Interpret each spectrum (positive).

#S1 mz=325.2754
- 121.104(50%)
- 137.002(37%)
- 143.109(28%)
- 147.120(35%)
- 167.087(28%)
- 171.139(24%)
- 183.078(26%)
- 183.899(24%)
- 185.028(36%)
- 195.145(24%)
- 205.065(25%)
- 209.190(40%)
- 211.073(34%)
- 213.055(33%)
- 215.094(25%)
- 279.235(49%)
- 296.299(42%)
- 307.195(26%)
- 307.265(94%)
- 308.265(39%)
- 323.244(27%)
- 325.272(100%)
Candidate ion formulas, none certain: C20H37O3+ (39% of fragment height). Top candidate: [M+H]+ of C20H36O3. If C20H37O3+: peaks explained: 307.265 C20H35O2+, 279.235 C18H31O2+, 209.190 C14H25O+, 171.139 C10H19O2+, 143.109 C8H15O2+, 121.104 C9H13+. Neutral losses: H2O to 307.265, C2H6O to 279.235. Retention 5.9 min.

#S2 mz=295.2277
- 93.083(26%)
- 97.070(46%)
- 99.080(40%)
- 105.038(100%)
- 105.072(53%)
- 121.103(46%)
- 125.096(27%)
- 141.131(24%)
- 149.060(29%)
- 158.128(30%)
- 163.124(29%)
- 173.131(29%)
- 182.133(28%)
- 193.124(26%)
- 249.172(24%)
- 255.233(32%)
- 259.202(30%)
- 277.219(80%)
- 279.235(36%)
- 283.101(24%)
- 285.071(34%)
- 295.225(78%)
Neutral losses: H2O to 277.219. Small ions: 121.103 C9H13+. Retention 6.0 min.

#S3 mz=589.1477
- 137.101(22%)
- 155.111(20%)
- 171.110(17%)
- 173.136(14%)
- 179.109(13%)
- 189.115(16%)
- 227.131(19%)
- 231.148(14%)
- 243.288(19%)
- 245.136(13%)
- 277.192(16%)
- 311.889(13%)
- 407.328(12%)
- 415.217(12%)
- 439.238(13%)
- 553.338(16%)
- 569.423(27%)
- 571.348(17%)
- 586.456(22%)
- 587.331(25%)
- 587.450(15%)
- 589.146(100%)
Best ion formula, uncertain: C30H30KO10+. This ion alone may not settle the call. Some main peaks are unassigned, so the spectrum may be mixed. Retention 6.1 min.

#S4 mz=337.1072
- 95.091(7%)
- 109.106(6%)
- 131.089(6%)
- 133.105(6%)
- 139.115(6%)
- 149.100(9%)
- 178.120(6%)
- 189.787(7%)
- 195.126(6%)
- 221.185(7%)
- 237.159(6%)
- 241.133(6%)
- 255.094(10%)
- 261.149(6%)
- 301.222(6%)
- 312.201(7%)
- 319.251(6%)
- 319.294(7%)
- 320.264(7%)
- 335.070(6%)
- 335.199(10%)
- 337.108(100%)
Composition C18H18NaO5+; not identified further. This ion alone may not settle the call. Retention 6.2 min.

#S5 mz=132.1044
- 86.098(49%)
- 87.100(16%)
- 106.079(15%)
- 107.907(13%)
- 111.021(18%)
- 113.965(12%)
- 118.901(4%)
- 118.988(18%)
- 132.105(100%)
Neutral losses: CH2O2 to 86.098. Small ions: 86.098 C5H12N+. Often a marker: 86.098 (leucine or isoleucine immonium); isomers are possible. Retention 6.2 min.

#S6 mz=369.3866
- 87.103(2%)
- 89.063(2%)
- 93.073(2%)
- 133.103(2%)
- 135.142(2%)
- 143.115(2%)
- 149.029(3%)
- 163.081(2%)
- 165.139(2%)
- 203.131(2%)
- 267.273(2%)
- 279.236(2%)
- 324.330(86%) (C21H42NO+ (C2H7N lost))
- 325.288(2%)
- 325.333(21%)
- 326.338(3%)
- 367.283(4%)
- 369.388(100%) (C23H49N2O+ (precursor))
Best ion formula, uncertain: C23H49N2O+. A better scan would help confirm this. Retention 6.5 min.
Chance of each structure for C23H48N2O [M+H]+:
Stearamidopropyl dimethylamine, CCCCCCCCCCCCCCCCCC(=O)NCCCN(C)C, p=0.24
N-[3-(dimethylamino)propyl]-16-methylheptadecanamide, CC(C)CCCCCCCCCCCCCCC(=O)NCCCN(C)C, p=0.12
none of these, p=0.64

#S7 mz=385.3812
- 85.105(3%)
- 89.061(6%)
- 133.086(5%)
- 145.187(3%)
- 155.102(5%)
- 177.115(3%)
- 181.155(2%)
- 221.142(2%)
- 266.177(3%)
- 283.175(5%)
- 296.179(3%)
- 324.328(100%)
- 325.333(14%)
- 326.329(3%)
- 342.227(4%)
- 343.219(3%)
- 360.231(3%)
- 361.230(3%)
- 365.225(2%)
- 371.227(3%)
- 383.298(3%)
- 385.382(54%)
Candidate ion formulas, none certain: C23H49N2O2+ (34% of fragment height). Small ions: 89.061 C4H9O2+. Retention 6.6 min.

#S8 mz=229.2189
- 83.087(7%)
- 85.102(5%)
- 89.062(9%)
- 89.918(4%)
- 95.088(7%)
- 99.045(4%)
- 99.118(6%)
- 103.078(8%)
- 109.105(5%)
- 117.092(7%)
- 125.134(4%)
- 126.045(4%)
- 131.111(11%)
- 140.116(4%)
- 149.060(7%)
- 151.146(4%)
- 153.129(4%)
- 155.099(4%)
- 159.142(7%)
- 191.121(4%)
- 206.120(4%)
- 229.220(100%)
Best ion formula, uncertain: C14H29O2+. Retention 7.0 min.

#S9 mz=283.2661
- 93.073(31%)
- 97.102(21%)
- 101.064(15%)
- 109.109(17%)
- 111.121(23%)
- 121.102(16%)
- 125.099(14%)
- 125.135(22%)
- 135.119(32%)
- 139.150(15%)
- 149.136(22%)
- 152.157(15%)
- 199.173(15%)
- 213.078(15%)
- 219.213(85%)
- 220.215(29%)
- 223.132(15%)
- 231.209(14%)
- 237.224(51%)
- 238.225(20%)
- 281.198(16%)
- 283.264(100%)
A weak lead: FA 16:1 ethyl ester, C18H34O2, [M+H]+. Retention 7.0 min.

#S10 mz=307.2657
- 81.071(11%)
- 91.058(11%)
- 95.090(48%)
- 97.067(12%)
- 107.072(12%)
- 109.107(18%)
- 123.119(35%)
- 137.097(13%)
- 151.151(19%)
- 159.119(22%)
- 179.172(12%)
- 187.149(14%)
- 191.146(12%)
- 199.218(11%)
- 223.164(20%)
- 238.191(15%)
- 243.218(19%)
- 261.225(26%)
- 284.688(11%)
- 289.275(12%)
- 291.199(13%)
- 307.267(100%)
Composition C20H35O2+; not identified further. Retention 7.1 min.

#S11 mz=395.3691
- 85.103(5%) (C6H13+)
- 95.090(5%)
- 97.103(5%) (C7H13+)
- 107.087(5%) (C8H11+)
- 109.103(7%) (C8H13+)
- 117.072(5%) (C9H9+)
- 131.086(6%) (C10H11+)
- 133.103(14%) (C10H13+)
- 135.119(6%) (C10H15+)
- 145.104(13%)
- 147.118(16%) (C11H15+)
- 149.028(12%)
- 151.150(6%) (C11H19+)
- 157.102(5%) (C12H13+)
- 159.122(11%)
- 177.113(6%)
- 195.126(16%)
- 213.167(10%) (C16H21+ (C13H26 lost))
- 275.276(8%) (C20H35+ (C9H12 lost))
- 377.328(26%)
- 378.335(12%)
- 395.369(100%) (C29H47+ (precursor))
Best ion formula, uncertain: C29H47+. A better scan would help confirm this. Retention 7.2 min.
Chance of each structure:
CC=C(CCC(C)C1CCC2C3CC=C4C=CCCC4(C)C3CCC12C)C(C)C as [M+H]+, p=0.05
CCC(C=CC(C)C1CCC2C3CC=C4CC=CCC4(C)C3CCC12C)C(C)C as [M+H]+, p=0.04
CCC(C=CC(C)C1CCC2C3CC=C4C=CCCC4(C)C3CCC12C)C(C)C as [M+H]+, p=0.04
Ikshusterol, CCC(CCC(C)C1CCC2C3C(O)C=C4CC(O)CCC4(C)C3CCC12C)C(C)C as [M+H-2H2O]+, p=0.03
none of these, p=0.84

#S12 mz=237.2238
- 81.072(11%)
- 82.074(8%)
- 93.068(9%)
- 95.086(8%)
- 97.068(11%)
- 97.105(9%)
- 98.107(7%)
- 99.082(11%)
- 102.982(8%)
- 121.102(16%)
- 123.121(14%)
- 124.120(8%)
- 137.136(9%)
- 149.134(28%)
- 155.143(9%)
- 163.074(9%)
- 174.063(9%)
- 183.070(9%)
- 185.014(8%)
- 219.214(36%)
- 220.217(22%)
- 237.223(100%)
Composition C16H29O+; not identified further. Retention 7.2 min.

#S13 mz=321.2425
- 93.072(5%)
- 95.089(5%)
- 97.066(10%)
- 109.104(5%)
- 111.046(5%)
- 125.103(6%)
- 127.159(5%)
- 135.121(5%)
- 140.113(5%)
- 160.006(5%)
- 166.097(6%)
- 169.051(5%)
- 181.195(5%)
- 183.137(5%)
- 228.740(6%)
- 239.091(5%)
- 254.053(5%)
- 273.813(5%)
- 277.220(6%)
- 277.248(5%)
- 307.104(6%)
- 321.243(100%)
Best ion formula, uncertain: C20H33O3+. A better scan would help confirm this. Retention 7.2 min.

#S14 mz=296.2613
- 83.052(17%) (C5H7O+)
- 83.087(39%) (C6H11+)
- 95.088(26%) (C7H11+)
- 97.127(18%)
- 123.118(25%) (C9H15+ (C9H19NO2 lost))
- 129.091(21%) (C7H13O2+ (C11H21N lost))
- 135.119(34%) (C10H15+ (C8H19NO2 lost))
- 137.136(31%)
- 139.116(29%)
- 143.108(27%) (C8H15O2+ (C10H19N lost))
- 149.133(23%) (C11H17+ (C7H17NO2 lost))
- 163.151(31%) (C12H19+ (C6H15NO2 lost))
- 171.143(25%)
- 181.162(29%) (C12H21O+ (C6H13NO lost))
- 185.164(27%)
- 219.213(90%) (C16H27+ (C2H7NO2 lost))
- 221.105(18%)
- 237.223(68%) (C16H29O+ (C2H5NO lost))
- 255.236(100%) (C16H31O2+ (C2H3N lost))
- 256.236(41%)
- 256.268(17%)
- 279.232(17%) (C18H31O2+ (NH3 lost))
Best ion formula, uncertain: C18H34NO2+. Retention 7.3 min.

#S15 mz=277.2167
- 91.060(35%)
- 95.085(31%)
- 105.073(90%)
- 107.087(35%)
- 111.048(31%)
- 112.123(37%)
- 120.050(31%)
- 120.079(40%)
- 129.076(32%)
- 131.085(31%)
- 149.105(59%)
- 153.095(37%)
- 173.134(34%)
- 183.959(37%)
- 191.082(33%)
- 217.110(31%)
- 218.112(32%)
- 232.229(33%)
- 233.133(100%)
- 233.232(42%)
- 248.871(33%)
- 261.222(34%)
Best ion formula, uncertain: C18H29O2+. May be an in-source fragment. Some main peaks are unassigned, so the spectrum may be mixed. Retention 7.3 min.

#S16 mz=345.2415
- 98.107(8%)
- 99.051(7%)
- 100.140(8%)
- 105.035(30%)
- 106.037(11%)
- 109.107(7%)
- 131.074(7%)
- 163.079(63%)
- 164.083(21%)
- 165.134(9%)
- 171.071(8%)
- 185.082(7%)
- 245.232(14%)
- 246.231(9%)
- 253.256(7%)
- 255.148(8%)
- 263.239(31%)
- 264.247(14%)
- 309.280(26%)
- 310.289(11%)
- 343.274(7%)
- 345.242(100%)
Composition C20H34NaO3+; not identified further. This ion alone may not settle the call. Retention 7.3 min.

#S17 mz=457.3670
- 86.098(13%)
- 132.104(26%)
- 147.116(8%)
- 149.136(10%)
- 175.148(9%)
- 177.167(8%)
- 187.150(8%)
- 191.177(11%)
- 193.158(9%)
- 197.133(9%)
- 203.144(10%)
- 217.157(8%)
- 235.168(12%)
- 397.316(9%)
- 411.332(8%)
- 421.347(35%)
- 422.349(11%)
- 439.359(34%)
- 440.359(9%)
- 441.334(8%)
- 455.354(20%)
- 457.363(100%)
Neutral losses: H2O to 439.359, 2 H2O to 421.347. Small ions: 86.098 C5H12N+. Often a marker: 86.098 (leucine or isoleucine immonium); isomers are possible. Retention 7.4 min.

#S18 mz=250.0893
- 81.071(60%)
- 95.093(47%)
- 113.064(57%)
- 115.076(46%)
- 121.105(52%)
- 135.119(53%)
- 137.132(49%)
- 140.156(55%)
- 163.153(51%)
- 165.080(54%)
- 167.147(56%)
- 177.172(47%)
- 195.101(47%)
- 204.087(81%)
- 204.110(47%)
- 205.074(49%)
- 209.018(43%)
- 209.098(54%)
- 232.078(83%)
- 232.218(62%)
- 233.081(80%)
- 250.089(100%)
Composition C16H12NO2+; not identified further. A better scan would help confirm this. Some main peaks are unassigned, so the spectrum may be mixed. Retention 7.4 min.

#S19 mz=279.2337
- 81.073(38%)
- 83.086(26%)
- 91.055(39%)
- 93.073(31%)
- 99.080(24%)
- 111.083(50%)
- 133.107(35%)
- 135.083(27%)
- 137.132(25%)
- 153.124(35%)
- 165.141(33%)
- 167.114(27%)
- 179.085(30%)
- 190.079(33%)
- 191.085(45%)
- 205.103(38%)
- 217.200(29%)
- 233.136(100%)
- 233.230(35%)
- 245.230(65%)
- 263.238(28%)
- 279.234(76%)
Best ion formula, uncertain: C18H31O2+. Some main peaks are unassigned, so the spectrum may be mixed. Retention 7.6 min.

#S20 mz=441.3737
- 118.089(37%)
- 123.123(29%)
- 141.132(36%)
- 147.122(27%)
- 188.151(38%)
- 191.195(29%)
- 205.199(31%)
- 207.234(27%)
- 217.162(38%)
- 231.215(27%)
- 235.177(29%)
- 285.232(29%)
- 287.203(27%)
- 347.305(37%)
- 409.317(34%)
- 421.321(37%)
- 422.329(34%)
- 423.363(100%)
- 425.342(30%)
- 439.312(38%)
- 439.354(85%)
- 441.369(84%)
Neutral losses: H2O to 423.363. Small ions: 118.089 C5H12NO2+. Retention 7.7 min.

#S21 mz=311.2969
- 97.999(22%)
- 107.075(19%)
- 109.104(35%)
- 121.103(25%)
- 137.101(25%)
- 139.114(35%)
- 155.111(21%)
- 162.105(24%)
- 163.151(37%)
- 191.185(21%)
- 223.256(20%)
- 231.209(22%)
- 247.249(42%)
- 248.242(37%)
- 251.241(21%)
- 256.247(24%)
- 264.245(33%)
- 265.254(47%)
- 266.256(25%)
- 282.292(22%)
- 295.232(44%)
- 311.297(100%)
A weak lead: FA 18:1 ethyl ester, C20H38O2, [M+H]+. Some main peaks are unassigned, so the spectrum may be mixed. Retention 7.7 min.

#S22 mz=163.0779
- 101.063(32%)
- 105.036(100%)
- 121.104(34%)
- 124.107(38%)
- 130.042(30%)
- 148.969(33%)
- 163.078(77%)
Best ion formula, uncertain: C10H11O2+. A better scan would help confirm this. Retention 7.8 min.

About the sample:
Organism: Homo sapiens
Mass spectrometer: maXis
Preparation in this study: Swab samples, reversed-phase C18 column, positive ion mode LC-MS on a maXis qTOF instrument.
Material: swab, ear
Method: C18 column, positive mode, maXis
Title: Surferbiome Morocco
Accession: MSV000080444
